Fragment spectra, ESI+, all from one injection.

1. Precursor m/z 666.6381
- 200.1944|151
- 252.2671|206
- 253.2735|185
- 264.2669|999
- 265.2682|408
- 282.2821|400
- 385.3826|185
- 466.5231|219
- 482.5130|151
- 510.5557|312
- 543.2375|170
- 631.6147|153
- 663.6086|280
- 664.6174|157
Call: Probably Cer 42:1;O3, C42H83NO4, as [M+H]+. Much of the strong signal is not assigned to this ion. Observed at 689 s.

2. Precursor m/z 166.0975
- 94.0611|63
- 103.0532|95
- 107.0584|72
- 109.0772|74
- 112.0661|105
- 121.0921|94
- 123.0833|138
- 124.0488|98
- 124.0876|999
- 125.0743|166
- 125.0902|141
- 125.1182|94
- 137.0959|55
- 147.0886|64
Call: Ion C8H12N3O+, likely [M+H]+ of C8H11N3O; structure open. A better scan would help confirm this. Confidence 0.79. Observed at 719 s.
Fragment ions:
124.0876 C6H10N3+ (C2H2O lost)

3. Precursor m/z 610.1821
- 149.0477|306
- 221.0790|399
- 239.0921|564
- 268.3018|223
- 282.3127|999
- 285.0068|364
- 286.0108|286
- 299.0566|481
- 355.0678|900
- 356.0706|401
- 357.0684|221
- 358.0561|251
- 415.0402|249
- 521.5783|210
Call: Likely siloxane background ion. A better scan would help confirm this. Confidence 0.89. Observed at 653 s.

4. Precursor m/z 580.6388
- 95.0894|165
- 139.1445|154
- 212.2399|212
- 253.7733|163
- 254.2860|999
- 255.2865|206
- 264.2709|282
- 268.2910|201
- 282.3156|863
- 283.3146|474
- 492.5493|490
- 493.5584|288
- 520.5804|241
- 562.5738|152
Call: Tentative composition C39H82NO+. Observed at 769 s.

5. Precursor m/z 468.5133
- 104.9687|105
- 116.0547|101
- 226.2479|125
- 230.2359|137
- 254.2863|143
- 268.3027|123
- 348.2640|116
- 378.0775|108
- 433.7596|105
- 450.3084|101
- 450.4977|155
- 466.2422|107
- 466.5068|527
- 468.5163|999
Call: Tentative composition C31H66NO+. A better scan would help confirm this. Observed at 767 s.

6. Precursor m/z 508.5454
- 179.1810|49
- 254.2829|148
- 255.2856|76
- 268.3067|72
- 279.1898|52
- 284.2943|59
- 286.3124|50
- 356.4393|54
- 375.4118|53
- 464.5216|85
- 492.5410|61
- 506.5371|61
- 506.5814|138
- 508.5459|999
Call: Tentative composition C34H70NO+. Observed at 718 s.

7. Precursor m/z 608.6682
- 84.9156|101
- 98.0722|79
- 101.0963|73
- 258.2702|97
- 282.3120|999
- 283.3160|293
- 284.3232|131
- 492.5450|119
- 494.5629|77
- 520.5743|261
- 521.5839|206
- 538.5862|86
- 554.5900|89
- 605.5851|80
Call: Tentative composition C41H86NO+. A better scan would help confirm this. Much of the strong signal is not assigned to this ion. Observed at 757 s.

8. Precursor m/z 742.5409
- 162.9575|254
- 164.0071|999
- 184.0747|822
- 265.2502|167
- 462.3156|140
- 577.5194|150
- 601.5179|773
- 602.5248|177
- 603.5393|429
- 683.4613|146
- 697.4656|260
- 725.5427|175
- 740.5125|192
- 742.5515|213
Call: Tentative composition C41H77NO8P+. Observed at 791 s.

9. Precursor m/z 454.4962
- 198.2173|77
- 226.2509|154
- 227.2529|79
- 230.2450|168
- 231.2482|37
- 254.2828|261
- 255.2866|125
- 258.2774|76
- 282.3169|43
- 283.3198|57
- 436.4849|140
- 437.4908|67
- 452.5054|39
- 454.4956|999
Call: The ion is C30H64NO+. A better scan would help confirm this. Observed at 686 s.

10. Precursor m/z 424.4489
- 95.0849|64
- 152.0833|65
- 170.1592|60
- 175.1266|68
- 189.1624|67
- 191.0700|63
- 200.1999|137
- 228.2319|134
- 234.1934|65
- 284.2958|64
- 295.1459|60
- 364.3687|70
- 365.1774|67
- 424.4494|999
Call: Tentative composition C28H58NO+. A better scan would help confirm this. Observed at 654 s.

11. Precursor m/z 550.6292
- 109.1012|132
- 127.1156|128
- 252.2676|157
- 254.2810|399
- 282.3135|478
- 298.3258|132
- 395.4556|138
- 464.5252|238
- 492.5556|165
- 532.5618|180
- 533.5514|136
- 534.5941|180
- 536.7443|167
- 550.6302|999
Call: Tentative composition C38H80N+. Much of the strong signal is not assigned to this ion. Observed at 655 s.

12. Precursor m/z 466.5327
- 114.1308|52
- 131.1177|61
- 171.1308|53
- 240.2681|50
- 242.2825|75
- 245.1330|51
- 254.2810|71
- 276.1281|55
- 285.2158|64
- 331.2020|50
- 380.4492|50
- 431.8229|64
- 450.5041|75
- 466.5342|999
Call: Tentative composition C32H68N+. A better scan would help confirm this. Observed at 733 s.

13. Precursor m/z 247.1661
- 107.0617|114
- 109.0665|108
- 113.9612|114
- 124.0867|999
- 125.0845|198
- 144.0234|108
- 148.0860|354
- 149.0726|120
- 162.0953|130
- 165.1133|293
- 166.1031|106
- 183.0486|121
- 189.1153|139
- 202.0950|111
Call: Tentative composition C12H19N6+. A better scan would help confirm this. Observed at 792 s.

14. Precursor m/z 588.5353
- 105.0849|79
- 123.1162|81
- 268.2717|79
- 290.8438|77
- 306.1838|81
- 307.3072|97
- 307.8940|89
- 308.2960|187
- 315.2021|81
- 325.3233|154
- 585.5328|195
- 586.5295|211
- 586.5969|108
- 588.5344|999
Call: Tentative composition C36H71NNaO3+. Another ion of the same compound would help confirm this. Observed at 722 s.

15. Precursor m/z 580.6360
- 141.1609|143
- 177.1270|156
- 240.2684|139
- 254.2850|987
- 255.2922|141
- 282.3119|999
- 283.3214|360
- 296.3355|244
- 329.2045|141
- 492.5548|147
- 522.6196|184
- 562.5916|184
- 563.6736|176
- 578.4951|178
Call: The ion is C39H82NO+. A better scan would help confirm this. Much of the strong signal is not assigned to this ion. Observed at 677 s.

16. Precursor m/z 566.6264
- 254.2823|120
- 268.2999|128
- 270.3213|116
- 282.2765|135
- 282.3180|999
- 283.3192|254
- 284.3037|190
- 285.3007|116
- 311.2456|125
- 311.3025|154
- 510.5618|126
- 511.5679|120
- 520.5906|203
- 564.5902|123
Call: Tentative composition C38H80NO+. A better scan would help confirm this. Observed at 708 s.

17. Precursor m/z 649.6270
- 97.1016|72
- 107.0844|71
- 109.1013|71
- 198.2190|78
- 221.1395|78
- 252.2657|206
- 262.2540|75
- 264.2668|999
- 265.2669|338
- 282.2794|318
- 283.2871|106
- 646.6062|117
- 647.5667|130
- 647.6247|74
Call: Tentatively the lipid Cer 41:3;O2 (C41H77NO3, [M+NH4]+). A better scan would help confirm this. Confidence 0.58. Observed at 773 s.
Fragment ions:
282.2794 C18H36NO+
264.2668 C18H34N+
262.2540 C18H32N+
109.1013 C8H13+
107.0844 C8H11+
97.1016 C7H13+

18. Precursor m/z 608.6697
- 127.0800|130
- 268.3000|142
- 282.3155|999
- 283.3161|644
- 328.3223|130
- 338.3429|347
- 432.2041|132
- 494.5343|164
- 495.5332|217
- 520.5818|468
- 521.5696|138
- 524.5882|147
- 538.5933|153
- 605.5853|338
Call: Tentative composition C41H86NO+. Much of the strong signal is not assigned to this ion. Observed at 669 s.

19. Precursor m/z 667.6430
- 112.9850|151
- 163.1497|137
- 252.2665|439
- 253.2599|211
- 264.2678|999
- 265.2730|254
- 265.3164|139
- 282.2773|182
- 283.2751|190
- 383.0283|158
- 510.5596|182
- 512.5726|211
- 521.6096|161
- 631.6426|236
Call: Tentative composition C42H84NO4+. The selected precursor is its M+1 isotope peak. Observed at 700 s.

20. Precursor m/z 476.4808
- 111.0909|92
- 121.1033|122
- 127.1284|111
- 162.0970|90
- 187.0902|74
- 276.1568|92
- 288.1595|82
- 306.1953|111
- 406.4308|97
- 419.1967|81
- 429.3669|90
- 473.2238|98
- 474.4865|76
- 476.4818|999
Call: Tentative composition C30H63NNaO+. Another ion of the same compound would help confirm this. Observed at 681 s.

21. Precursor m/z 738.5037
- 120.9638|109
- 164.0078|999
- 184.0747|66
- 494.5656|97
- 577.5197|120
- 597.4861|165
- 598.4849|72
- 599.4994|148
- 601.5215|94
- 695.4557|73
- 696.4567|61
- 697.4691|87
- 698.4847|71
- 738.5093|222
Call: Tentative composition C39H74NNaO8P+. Likely class: Glycerophospholipids. Confidence 0.75. Observed at 785 s.
Fragment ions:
738.5093 C39H74NNaO8P+ (precursor)
696.4567 C36H68NNaO8P+ (C3H6 lost)
599.4994 C37H68NaO4+
598.4849 C38H64NO4+
494.5656 C34H72N+
184.0747 C12H10NO+
164.0078 C2H8NNaO4P+

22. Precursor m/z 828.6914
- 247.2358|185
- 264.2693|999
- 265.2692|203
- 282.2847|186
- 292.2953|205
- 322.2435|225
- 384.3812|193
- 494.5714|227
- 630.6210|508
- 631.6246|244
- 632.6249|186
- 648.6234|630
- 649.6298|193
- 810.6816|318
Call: Probably HexCer 42:1;O3, C48H93NO9, as [M+H]+. Confidence 0.75. Observed at 760 s.
Fragment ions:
810.6816 C48H92NO8+ (H2O lost)
649.6298 C46H81O+
648.6234 C46H80O+•
632.6249 C46H80+•
630.6210 C42H80NO2+
384.3812 C24H50NO2+
264.2693 C18H34N+

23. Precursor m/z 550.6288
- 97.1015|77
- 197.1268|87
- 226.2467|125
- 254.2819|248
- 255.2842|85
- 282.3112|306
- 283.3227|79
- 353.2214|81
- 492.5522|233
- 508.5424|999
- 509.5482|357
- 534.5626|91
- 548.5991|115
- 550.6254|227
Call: Tentative composition C38H80N+. Much of the strong signal is not assigned to this ion. Observed at 746 s.

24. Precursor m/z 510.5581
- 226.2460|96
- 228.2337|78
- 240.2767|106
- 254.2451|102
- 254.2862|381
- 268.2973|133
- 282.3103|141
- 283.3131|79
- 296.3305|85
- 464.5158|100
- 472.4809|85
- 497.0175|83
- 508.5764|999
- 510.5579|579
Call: Tentative composition C34H72NO+. A better scan would help confirm this. Observed at 695 s.

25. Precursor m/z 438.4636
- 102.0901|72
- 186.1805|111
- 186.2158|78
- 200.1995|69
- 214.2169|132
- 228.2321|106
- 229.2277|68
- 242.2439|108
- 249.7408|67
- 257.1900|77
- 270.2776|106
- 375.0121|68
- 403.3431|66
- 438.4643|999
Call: Tentative composition C29H60NO+. A better scan would help confirm this. Observed at 681 s.

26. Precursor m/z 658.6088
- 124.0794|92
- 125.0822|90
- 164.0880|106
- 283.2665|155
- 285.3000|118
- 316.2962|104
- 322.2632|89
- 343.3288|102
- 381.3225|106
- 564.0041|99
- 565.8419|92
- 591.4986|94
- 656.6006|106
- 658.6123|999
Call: Tentative composition C41H81NNaO3+. Another ion of the same compound would help confirm this. Observed at 702 s.

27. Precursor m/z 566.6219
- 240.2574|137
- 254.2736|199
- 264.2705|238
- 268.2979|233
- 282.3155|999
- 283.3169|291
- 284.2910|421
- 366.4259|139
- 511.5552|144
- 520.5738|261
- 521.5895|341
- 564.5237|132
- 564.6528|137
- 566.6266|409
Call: Tentative composition C38H80NO+. Observed at 677 s.

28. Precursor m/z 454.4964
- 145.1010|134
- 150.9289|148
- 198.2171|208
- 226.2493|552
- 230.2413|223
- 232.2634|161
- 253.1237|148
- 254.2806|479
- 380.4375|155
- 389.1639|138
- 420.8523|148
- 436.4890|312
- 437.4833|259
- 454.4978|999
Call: Tentative composition C30H64NO+. A better scan would help confirm this. Much of the strong signal is not assigned to this ion. Observed at 785 s.

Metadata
Study organism: Pseudomonas aeruginosa group
Instrument: maXis
Sample metadata: health: cystic fibrosis; setting: pH 8; material: sputum culture in artificial CF medium
Dataset: WinCF pH Experiments
Accession: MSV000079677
